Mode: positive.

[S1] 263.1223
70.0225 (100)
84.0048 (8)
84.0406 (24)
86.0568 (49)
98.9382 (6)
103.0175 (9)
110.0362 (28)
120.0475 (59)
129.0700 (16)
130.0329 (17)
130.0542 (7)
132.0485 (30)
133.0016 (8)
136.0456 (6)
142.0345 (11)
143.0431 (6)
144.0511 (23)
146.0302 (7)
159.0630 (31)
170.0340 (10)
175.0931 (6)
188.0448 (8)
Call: Not annotated. RT 39 s.

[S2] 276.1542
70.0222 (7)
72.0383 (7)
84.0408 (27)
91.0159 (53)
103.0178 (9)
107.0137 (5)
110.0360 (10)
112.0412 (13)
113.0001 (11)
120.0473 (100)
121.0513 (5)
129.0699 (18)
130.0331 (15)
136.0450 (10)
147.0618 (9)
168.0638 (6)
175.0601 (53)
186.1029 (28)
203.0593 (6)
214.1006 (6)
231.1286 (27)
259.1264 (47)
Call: Neutral losses: NH3 to 259.1264. RT 39 s.

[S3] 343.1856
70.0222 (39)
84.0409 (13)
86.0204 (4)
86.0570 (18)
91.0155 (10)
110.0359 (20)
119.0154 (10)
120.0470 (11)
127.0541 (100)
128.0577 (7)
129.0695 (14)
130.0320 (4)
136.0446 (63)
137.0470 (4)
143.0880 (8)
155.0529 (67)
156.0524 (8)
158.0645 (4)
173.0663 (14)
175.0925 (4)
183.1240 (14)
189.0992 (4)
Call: By mass alone: 127.0541 C10H7+. RT 39 s.

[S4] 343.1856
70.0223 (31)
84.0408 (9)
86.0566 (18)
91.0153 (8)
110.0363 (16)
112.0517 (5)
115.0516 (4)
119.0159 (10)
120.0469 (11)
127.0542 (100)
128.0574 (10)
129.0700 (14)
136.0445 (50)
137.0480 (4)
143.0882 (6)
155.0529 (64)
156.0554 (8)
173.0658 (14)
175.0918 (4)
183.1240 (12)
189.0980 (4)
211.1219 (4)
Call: By mass alone: 127.0542 C10H7+. RT 40 s.

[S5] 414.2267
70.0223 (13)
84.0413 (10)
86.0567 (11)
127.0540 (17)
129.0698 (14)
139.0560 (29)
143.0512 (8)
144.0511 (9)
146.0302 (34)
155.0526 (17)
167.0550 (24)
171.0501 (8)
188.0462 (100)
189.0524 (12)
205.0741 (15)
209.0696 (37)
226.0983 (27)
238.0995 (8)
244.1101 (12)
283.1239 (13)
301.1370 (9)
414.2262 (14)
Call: By mass alone: 127.0540 C10H7+. RT 41 s.

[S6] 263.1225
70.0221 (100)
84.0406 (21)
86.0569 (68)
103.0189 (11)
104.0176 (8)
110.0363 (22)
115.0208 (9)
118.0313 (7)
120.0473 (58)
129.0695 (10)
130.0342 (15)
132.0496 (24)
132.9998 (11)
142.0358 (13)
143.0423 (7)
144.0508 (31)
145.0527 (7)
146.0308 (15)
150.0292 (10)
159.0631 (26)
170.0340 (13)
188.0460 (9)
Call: By mass alone: 150.0292 C6H4N3O2+. RT 42 s.

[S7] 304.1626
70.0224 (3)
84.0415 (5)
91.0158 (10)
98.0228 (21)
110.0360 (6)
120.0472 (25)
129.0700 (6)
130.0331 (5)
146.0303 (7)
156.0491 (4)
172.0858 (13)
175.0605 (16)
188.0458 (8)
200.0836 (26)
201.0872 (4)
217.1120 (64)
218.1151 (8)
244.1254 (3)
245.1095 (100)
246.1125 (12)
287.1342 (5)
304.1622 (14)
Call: By mass alone: 98.0228 C4H4NO2+. RT 43 s.

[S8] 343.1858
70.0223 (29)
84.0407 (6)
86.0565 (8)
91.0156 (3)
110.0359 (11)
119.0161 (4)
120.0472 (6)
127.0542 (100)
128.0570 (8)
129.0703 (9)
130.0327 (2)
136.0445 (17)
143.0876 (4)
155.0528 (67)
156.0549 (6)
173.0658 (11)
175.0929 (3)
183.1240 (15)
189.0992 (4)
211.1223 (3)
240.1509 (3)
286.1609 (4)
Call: By mass alone: 127.0542 C10H7+. RT 44 s.

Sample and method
Sample origin: Paenibacillus
Instrument: impact HD
Medium: Nutrient Broth
Material: bacterial culture extract
Time: 96 h
Data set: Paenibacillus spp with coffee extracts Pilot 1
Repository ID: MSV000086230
